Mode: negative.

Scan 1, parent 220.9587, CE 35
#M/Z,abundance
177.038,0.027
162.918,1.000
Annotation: Ion formula probably C8H5Cl2O3-. The selected precursor is its M+2 isotope peak. Observed at 47.4 min.

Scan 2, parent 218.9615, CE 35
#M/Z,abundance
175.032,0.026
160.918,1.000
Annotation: The ion is C8H5Cl2O3-. This scan alone may not settle the call. Some main peaks are unassigned, so the spectrum may be mixed. Observed at 47.4 min.

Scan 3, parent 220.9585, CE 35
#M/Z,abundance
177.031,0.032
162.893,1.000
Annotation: Ion formula probably C8H5Cl2O3-. The selected precursor is its M+2 isotope peak. Observed at 47.4 min.

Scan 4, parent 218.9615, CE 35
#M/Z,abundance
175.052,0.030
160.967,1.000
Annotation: Ion formula probably C8H5Cl2O3-. Some main peaks are unassigned, so the spectrum may be mixed. Observed at 47.4 min.

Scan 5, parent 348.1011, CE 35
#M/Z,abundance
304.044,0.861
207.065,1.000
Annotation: [M-H]- of C16H19N3O4S; a weak lead is Ampicillin, CC1(C)SC2C(NC(=O)C(N)c3ccccc3)C(=O)N2C1C(=O)O or something close to it. Confidence 0.64. Observed at 47.4 min.
Ranked candidates for C16H19N3O4S [M-H]-: Ampicillin, CC1(C)SC2C(NC(=O)C(N)c3ccccc3)C(=O)N2C1C(=O)O 0.37; Penicillin T, CC1(C)SC2C(NC(=O)Cc3ccc(N)cc3)C(=O)N2C1C(=O)O 0.05; something else 0.58
Peaks: 207.065 C11H11O4- loss of C5H7N3S

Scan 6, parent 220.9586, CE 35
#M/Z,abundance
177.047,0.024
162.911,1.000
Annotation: Ion formula probably C8H5Cl2O3-. The selected precursor is its M+2 isotope peak. Observed at 47.4 min.

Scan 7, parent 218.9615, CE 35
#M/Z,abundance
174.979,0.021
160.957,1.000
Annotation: Tentatively 2,4-Dichlorophenoxyacetic acid, O=C(O)COc1ccc(Cl)cc1Cl (C8H6Cl2O3, [M-H]-). Confidence 0.56. Observed at 47.5 min.
Ranked candidates for C8H6Cl2O3 [M-H]-: 2,4-Dichlorophenoxyacetic acid, O=C(O)COc1ccc(Cl)cc1Cl 0.56; something else 0.44
Peaks: 160.957 C6H3Cl2O- loss of C2H2O2

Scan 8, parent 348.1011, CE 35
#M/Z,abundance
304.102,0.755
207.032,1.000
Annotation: [M-H]- of C16H19N3O4S; a weak lead is Ampicillin, CC1(C)SC2C(NC(=O)C(N)c3ccccc3)C(=O)N2C1C(=O)O or something close to it. This scan alone may not settle the call. Confidence 0.54. Observed at 47.5 min.
Ranked candidates for C16H19N3O4S [M-H]-: Ampicillin, CC1(C)SC2C(NC(=O)C(N)c3ccccc3)C(=O)N2C1C(=O)O 0.54; Penicillin T, CC1(C)SC2C(NC(=O)Cc3ccc(N)cc3)C(=O)N2C1C(=O)O 0.04; something else 0.42

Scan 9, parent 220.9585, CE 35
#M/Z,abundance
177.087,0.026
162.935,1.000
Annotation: Tentatively 2,4-Dichlorophenoxyacetic acid, O=C(O)COc1ccc(Cl)cc1Cl (C8H6Cl2O3, [M-H]-). Likely class: Benzene and substituted derivatives. The selected precursor is its M+2 isotope peak. Confidence 0.60. Observed at 47.5 min.

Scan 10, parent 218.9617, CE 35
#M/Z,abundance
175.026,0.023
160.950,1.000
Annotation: Ion formula probably C8H5Cl2O3-. Some main peaks are unassigned, so the spectrum may be mixed. Observed at 47.5 min.

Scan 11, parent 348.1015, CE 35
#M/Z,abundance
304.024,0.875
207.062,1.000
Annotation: Likely Ampicillin, CC1(C)SC2C(NC(=O)C(N)c3ccccc3)C(=O)N2C1C(=O)O or a close isomer (C16H19N3O4S, [M-H]-). Confidence 0.76. Observed at 47.5 min.
Ranked candidates for C16H19N3O4S [M-H]-: Ampicillin, CC1(C)SC2C(NC(=O)C(N)c3ccccc3)C(=O)N2C1C(=O)O 0.28; Penicillin T, CC1(C)SC2C(NC(=O)Cc3ccc(N)cc3)C(=O)N2C1C(=O)O 0.05; something else 0.67
Peaks: 207.062 C10H11N2OS- loss of C6H7NO3

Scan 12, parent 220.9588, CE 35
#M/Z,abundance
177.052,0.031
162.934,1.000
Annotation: The ion is C8H5Cl2O3-. The selected precursor is its M+2 isotope peak. Observed at 47.5 min.

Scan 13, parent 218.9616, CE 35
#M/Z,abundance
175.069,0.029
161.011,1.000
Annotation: The ion is C8H5Cl2O3-. This scan alone may not settle the call. Some main peaks are unassigned, so the spectrum may be mixed. Observed at 47.5 min.

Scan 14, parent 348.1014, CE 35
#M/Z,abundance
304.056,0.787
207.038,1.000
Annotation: Ion formula probably C16H18N3O4S-. This scan alone may not settle the call. Some main peaks are unassigned, so the spectrum may be mixed. Observed at 47.5 min.

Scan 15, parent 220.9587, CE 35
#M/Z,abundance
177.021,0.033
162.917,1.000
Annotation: The ion is C8H5Cl2O3-. The selected precursor is its M+2 isotope peak. Observed at 47.5 min.

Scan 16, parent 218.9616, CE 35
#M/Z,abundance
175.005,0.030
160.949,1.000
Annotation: Ion formula probably C8H5Cl2O3-. This scan alone may not settle the call. Some main peaks are unassigned, so the spectrum may be mixed. Observed at 47.5 min.

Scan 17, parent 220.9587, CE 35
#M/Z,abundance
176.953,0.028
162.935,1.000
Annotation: Tentatively 2,4-Dichlorophenoxyacetic acid, O=C(O)COc1ccc(Cl)cc1Cl (C8H6Cl2O3, [M-H]-). Likely class: Benzene and substituted derivatives. The selected precursor is its M+2 isotope peak. Confidence 0.60. Observed at 47.6 min.

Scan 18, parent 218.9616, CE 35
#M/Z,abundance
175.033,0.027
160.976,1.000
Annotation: Ion formula probably C8H5Cl2O3-. This scan alone may not settle the call. Some main peaks are unassigned, so the spectrum may be mixed. Observed at 47.6 min.

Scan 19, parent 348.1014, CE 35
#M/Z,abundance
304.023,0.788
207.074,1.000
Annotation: [M-H]- of C16H19N3O4S; a weak lead is Ampicillin, CC1(C)SC2C(NC(=O)C(N)c3ccccc3)C(=O)N2C1C(=O)O or something close to it. This scan alone may not settle the call. Confidence 0.54. Observed at 47.6 min.
Ranked candidates for C16H19N3O4S [M-H]-: Ampicillin, CC1(C)SC2C(NC(=O)C(N)c3ccccc3)C(=O)N2C1C(=O)O 0.54; Penicillin T, CC1(C)SC2C(NC(=O)Cc3ccc(N)cc3)C(=O)N2C1C(=O)O 0.04; something else 0.42

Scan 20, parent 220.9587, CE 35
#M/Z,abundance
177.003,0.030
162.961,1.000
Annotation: The ion is C8H5Cl2O3-. The selected precursor is its M+2 isotope peak. Observed at 47.6 min.

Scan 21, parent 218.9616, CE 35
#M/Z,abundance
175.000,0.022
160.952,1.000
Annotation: Tentatively 2,4-Dichlorophenoxyacetic acid, O=C(O)COc1ccc(Cl)cc1Cl (C8H6Cl2O3, [M-H]-). Some main peaks are unassigned, so the spectrum may be mixed. Observed at 47.6 min.

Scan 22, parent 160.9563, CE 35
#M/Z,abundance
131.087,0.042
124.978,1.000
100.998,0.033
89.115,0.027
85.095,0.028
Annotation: The ion is C6H3Cl2O-. Possibly formed in the source. Some main peaks are unassigned, so the spectrum may be mixed. Observed at 47.6 min.

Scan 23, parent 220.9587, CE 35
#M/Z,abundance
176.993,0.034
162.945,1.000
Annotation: The ion is C8H5Cl2O3-. The selected precursor is its M+2 isotope peak. Observed at 47.6 min.

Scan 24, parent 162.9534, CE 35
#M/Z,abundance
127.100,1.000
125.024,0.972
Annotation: Reads as inorganic or metal-containing ion. This scan alone may not settle the call. Confidence 0.78. Observed at 47.6 min.

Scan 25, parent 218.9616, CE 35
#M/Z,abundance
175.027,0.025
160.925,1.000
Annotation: The ion is C8H5Cl2O3-. This scan alone may not settle the call. Some main peaks are unassigned, so the spectrum may be mixed. Observed at 47.6 min.

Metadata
Listed for the study as a whole: Jatropha curcas, blank sample
MS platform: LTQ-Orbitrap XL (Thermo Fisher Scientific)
This injection: tissue: fruit; dev stage: stage 3; isolate: KDRI2022_SE15_JC0003; organism: Jatropha curcas
Data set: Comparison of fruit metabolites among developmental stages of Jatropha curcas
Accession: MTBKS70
